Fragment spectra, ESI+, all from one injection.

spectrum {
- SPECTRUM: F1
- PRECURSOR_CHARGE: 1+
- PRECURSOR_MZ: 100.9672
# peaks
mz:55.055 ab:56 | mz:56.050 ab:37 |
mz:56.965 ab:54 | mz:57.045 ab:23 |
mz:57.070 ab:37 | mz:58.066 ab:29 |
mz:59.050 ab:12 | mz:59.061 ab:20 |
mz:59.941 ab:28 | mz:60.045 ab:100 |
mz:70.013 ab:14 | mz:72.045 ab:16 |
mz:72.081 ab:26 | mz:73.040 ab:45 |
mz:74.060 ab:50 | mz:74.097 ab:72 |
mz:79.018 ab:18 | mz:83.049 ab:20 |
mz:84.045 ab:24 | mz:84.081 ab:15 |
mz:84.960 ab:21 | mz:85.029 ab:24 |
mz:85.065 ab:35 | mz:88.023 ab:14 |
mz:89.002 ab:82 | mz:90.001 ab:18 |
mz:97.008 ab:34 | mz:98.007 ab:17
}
Unassigned. Observed at 15 s.

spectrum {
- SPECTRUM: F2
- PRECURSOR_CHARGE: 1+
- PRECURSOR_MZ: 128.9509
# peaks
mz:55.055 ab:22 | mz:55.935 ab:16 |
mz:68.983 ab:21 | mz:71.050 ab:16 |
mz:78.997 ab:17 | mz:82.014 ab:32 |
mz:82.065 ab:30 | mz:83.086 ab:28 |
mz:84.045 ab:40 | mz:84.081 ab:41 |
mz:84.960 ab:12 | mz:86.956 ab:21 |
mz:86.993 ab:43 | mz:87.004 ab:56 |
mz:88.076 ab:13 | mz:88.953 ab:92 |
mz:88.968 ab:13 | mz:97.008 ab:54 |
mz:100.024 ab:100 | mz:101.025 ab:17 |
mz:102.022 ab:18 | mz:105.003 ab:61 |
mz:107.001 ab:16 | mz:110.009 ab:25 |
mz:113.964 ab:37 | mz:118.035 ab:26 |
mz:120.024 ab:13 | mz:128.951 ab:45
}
Unassigned. Observed at 73 s.

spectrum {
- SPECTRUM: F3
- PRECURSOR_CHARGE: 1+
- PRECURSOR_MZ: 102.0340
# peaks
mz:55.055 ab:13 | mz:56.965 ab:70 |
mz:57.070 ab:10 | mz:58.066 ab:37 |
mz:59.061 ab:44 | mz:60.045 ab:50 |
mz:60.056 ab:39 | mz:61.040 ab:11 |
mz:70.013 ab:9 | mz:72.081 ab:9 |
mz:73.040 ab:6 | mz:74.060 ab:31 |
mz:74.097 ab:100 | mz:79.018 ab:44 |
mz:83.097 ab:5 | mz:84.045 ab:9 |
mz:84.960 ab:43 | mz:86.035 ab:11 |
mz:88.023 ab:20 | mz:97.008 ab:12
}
Not annotated. Observed at 155 s.

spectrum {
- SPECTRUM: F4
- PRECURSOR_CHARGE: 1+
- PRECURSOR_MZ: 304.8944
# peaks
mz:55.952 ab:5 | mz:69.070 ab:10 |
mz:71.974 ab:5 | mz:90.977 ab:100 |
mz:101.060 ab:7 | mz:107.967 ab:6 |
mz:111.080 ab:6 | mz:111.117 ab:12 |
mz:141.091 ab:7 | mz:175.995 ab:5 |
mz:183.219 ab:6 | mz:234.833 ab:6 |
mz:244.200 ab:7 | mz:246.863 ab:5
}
Likely inorganic or metal-containing ion. Observed at 161 s.

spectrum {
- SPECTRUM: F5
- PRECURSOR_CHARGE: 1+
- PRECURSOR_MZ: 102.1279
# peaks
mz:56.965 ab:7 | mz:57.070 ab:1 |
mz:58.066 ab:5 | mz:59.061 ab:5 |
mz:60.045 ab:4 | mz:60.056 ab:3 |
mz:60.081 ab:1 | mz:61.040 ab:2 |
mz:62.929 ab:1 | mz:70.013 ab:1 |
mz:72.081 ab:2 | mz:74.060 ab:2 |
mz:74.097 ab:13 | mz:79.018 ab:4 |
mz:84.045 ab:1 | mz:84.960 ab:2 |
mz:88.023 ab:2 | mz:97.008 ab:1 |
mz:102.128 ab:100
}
Likely formula C6H15N ([M+H]+, ion C6H16N+). Observed at 183 s.

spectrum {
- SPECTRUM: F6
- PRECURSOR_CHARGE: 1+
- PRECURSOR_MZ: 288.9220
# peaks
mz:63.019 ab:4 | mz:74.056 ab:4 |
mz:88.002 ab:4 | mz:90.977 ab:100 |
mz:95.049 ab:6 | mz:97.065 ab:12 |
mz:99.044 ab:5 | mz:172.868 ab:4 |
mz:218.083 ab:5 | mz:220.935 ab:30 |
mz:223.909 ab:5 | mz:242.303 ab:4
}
Likely inorganic or metal-containing ion. This scan alone may not settle the call. Observed at 191 s.

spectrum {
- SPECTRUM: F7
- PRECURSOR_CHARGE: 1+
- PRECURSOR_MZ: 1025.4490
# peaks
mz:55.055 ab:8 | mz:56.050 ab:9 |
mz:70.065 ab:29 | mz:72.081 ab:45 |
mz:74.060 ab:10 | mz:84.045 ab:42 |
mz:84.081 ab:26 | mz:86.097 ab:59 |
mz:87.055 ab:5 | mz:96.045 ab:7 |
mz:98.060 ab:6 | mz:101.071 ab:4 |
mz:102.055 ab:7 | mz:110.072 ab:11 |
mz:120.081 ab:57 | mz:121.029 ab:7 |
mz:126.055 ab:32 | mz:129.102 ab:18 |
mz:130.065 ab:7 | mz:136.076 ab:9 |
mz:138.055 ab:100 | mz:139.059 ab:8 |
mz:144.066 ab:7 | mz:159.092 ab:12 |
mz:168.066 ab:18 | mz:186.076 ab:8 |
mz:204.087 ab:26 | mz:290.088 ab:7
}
Small ions: 168.066 C8H10NO3+, 159.092 C10H11N2+, 144.066 C6H10NO3+, 138.055 C7H8NO2+, 136.076 C8H10NO+, 130.065 C9H8N+, 129.102 C6H13N2O+, 126.055 C6H8NO2+, 120.081 C8H10N+, 110.072 C5H8N3+, 102.055 C4H8NO2+, 98.060 C5H8NO+, 96.045 C5H6NO+, 86.097 C5H12N+, 84.081 C5H10N+, 84.045 C4H6NO+, 74.060 C3H8NO+, 72.081 C4H10N+, 70.065 C4H8N+. Observed at 244 s.

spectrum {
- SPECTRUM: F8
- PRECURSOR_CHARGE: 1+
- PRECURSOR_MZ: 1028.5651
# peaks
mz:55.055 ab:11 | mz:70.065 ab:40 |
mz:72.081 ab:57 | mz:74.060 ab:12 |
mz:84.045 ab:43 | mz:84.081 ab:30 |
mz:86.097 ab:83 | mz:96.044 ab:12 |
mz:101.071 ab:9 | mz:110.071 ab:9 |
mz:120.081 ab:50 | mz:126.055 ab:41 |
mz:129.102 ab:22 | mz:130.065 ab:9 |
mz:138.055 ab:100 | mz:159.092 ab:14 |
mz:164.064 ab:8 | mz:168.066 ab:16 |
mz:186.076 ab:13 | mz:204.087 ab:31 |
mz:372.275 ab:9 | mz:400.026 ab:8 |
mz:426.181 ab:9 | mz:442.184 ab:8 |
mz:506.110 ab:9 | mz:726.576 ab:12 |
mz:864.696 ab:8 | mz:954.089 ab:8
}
Small ions: 168.066 C8H10NO3+, 159.092 C10H11N2+, 138.055 C7H8NO2+, 130.065 C9H8N+, 129.102 C6H13N2O+, 126.055 C6H8NO2+, 120.081 C8H10N+, 110.071 C5H8N3+, 101.071 C4H9N2O+, 96.044 C5H6NO+, 86.097 C5H12N+, 84.081 C5H10N+, 84.045 C4H6NO+, 74.060 C3H8NO+, 72.081 C4H10N+, 70.065 C4H8N+, 55.055 C4H7+. Observed at 253 s.

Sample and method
MS platform: Q Exactive
Study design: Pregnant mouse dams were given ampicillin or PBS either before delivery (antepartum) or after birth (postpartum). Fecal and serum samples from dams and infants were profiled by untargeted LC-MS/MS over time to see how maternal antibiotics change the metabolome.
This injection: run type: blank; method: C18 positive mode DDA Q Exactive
Project: Maternal Infant Mouse Antibiotics
Keywords: antibiotics, milk
